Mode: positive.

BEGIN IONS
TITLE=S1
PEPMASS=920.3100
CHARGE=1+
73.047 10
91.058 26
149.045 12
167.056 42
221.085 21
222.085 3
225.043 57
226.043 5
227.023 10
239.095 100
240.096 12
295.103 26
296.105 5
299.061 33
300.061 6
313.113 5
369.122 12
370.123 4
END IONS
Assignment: Likely siloxane background ion. Estimated probability 0.95. RT = 6.6 min

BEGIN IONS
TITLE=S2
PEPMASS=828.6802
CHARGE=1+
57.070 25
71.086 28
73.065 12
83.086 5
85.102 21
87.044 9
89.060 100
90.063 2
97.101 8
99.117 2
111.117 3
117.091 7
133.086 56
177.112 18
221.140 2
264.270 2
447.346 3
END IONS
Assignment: Ion formula probably C44H94NO12+. Estimated probability 0.69. RT = 6.6 min.
Candidates for C44H90O12 [M+NH4]+, with the chance of each: 0.17 CCCCCCCCCCCCCCCCCCCCCCOCCOCCOCCOCCOCCOCCOCCOCCOCCOCCOCCO (in silico) | 0.83 none of these
Fragment ions: 117.091 C6H13O2+ | 97.101 C7H13+ | 87.044 C4H7O2+ | 85.102 C6H13+ | 83.086 C6H11+ | 73.065 C4H9O+ | 71.086 C5H11+ | 57.070 C4H9+

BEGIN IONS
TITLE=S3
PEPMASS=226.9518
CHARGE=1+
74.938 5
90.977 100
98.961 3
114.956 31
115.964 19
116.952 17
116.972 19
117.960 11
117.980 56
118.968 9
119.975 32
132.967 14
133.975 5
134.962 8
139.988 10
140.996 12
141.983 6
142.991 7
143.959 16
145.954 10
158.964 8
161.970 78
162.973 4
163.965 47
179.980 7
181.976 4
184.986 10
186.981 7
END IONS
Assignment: Likely inorganic or metal-containing ion. Estimated probability 0.80. RT = 6.6 min

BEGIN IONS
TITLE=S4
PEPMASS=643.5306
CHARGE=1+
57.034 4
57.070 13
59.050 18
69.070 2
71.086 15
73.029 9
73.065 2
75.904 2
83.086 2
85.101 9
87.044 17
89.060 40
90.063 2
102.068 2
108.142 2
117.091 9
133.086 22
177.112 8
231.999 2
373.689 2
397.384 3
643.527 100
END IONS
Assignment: Ion formula probably C39H72NaO5+. RT = 6.6 min.
Fragment ions: 643.527 C39H72NaO5+ (precursor) | 397.384 C29H49+ | 117.091 C6H13O2+ | 87.044 C4H7O2+ | 85.101 C6H13+ | 83.086 C6H11+ | 73.065 C4H9O+ | 73.029 C3H5O2+ | 71.086 C5H11+ | 69.070 C5H9+ | 59.050 C3H7O+ | 57.070 C4H9+ | 57.034 C3H5O+

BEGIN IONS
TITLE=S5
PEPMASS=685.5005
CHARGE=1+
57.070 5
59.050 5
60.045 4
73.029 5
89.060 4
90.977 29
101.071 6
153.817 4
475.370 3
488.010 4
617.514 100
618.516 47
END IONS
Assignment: By mass alone: 101.071 C4H9N2O+, 73.029 C3H5O2+, 59.050 C3H7O+, 57.070 C4H9+. No confident formula. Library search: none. RT = 6.6 min

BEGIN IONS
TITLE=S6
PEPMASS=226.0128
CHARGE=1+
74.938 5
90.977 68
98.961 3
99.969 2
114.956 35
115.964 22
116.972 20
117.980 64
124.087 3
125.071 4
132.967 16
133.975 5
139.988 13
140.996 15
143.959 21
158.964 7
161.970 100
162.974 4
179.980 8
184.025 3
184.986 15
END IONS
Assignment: Likely inorganic or metal-containing ion. Estimated probability 0.80. RT = 6.7 min

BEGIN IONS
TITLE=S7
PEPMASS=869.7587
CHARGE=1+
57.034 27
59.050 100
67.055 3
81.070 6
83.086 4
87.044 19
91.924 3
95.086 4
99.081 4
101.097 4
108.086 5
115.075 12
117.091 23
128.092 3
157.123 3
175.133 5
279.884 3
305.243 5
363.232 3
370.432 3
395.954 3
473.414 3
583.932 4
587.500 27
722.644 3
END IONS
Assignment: Ion formula probably C54H102NaO6+. RT = 6.7 min.
Fragment ions: 587.500 C36H68NaO4+ | 175.133 C9H19O3+ | 117.091 C6H13O2+ | 115.075 C6H11O2+ | 101.097 C6H13O+ | 99.081 C6H11O+ | 95.086 C7H11+ | 87.044 C4H7O2+ | 83.086 C6H11+ | 81.070 C6H9+ | 59.050 C3H7O+ | 57.034 C3H5O+

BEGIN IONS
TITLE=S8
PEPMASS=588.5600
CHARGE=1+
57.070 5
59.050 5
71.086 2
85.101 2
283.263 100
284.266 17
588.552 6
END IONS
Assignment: Ion formula probably C35H74NO5+. This scan alone may not settle the call. Estimated probability 0.67. RT = 6.7 min.
Candidates for C35H70O5 [M+NH4]+, with the chance of each: 0.32 2-[2-(2-tridecoxyethoxy)ethoxy]ethyl hexadecanoate, CCCCCCCCCCCCCCCC(=O)OCCOCCOCCOCCCCCCCCCCCCC | 0.68 none of these
Fragment ions: 588.552 C35H74NO5+ (precursor) | 283.263 C18H35O2+ | 59.050 C3H7O+ | 57.070 C4H9+

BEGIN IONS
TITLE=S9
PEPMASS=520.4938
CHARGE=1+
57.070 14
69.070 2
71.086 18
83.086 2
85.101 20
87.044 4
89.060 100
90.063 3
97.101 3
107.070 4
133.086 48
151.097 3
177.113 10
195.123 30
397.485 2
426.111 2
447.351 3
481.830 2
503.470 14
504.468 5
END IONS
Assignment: [M+NH4]+ of C30H62O5; a weak lead is 2-[2-[2-(2-docosoxyethoxy)ethoxy]ethoxy]ethanol, CCCCCCCCCCCCCCCCCCCCCCOCCOCCOCCOCCO or something close to it. Likely class: Organooxygen compounds. Estimated probability 0.57. RT = 6.7 min.
Candidates for C30H62O5 [M+NH4]+, with the chance of each: 0.57 2-[2-[2-(2-docosoxyethoxy)ethoxy]ethoxy]ethanol, CCCCCCCCCCCCCCCCCCCCCCOCCOCCOCCOCCO | 0.43 none of these
Fragment ions: 503.470 C30H63O5+ loss of NH3 | 195.123 C8H19O5+ | 107.070 C4H11O3+ | 87.044 C4H7O2+ | 85.101 C6H13+ | 71.086 C5H11+ | 57.070 C4H9+

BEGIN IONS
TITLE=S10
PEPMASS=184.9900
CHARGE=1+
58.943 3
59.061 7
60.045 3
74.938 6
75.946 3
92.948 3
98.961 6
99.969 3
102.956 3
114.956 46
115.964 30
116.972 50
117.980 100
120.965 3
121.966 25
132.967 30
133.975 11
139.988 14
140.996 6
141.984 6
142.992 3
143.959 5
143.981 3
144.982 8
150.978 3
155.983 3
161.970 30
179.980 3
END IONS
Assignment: Likely inorganic or metal-containing ion. Estimated probability 0.80. RT = 6.7 min

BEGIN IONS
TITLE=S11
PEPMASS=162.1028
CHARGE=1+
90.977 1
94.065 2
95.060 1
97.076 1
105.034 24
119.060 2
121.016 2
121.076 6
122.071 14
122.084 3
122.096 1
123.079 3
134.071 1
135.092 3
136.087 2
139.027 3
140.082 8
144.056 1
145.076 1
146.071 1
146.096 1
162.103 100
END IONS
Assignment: Likely formula C9H11N3 ([M+H]+, ion C9H12N3+). RT = 6.7 min

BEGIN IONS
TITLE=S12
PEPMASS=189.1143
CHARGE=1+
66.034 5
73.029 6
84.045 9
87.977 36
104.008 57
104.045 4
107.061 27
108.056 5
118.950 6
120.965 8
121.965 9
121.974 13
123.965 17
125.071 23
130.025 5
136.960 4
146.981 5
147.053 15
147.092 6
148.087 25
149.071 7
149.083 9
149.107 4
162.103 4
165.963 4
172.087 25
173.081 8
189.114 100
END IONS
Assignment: Ion formula probably C10H13N4+. RT = 6.7 min

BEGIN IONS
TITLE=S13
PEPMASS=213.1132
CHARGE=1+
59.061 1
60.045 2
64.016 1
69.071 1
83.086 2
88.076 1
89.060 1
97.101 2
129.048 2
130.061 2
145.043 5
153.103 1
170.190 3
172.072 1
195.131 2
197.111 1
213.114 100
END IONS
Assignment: Ion formula probably C12H13N4+. Another ion of the same compound would help confirm this. RT = 6.8 min

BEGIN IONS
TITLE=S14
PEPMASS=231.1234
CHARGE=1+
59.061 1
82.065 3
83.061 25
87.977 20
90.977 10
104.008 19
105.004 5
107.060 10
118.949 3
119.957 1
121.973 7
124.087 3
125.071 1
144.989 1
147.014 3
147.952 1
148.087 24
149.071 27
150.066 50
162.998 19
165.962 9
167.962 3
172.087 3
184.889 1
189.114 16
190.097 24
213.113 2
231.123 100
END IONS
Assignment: Composition C12H15N4O+; not identified further. This scan alone may not settle the call. Estimated probability 0.95. RT = 6.8 min.
Fragment ions: 231.123 C12H15N4O+ (precursor) | 190.097 C10H12N3O+ loss of C2H3N | 189.114 C10H13N4+ loss of C2H2O | 172.087 C10H10N3+ loss of C2H5NO | 150.066 C7H8N3O+ loss of C5H7N | 149.071 C8H9N2O+ loss of C4H6N2 | 148.087 C8H10N3+ loss of C4H5NO | 124.087 C6H10N3+ | 107.060 C6H7N2+ | 83.061 C4H7N2+ | 82.065 C5H8N+

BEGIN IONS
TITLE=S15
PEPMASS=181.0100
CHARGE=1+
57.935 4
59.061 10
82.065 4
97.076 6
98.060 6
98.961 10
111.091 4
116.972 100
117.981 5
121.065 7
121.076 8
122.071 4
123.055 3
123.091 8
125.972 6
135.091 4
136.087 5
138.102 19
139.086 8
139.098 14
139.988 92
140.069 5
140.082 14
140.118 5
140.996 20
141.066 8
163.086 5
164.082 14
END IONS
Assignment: No confident formula. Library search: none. RT = 6.9 min

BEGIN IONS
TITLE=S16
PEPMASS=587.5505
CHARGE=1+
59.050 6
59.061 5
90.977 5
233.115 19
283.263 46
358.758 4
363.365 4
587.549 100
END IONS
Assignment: Likely inorganic or metal-containing ion. This scan alone may not settle the call. Estimated probability 0.78. RT = 6.9 min

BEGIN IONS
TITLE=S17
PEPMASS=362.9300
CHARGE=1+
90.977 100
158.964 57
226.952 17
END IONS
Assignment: Reads as salt cluster ion (C2H9O10SNa6+). Estimated probability 0.97. RT = 6.9 min

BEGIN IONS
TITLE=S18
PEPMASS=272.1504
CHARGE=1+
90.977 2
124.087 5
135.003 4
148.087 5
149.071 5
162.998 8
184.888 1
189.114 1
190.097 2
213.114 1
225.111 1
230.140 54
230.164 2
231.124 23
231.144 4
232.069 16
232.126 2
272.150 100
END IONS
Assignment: Ion formula probably C14H18N5O+. Another ion of the same compound would help confirm this. Estimated probability 0.87. RT = 6.9 min.
Fragment ions: 272.150 C14H18N5O+ (precursor) | 231.124 C12H15N4O+ loss of C2H3N | 230.140 C12H16N5+ loss of C2H2O | 149.071 C8H9N2O+ | 148.087 C8H10N3+ | 124.087 C6H10N3+

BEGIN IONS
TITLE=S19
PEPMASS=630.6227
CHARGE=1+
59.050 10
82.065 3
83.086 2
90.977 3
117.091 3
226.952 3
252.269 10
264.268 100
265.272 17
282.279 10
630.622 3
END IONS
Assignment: Tentatively the lipid Cer 42:2;O2 (C42H81NO3, [M+H-H2O]+). Estimated probability 0.66. RT = 6.9 min.
Fragment ions: 630.622 C42H80NO2+ (precursor) | 282.279 C18H36NO+ | 264.268 C18H34N+ | 252.269 C17H34N+ | 59.050 C3H7O+

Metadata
Organism: Homo sapiens
Instrument: Q Exactive
Time: day 8
Material: feces
Method: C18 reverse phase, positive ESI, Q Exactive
Extract: ethanol-water (9:1)
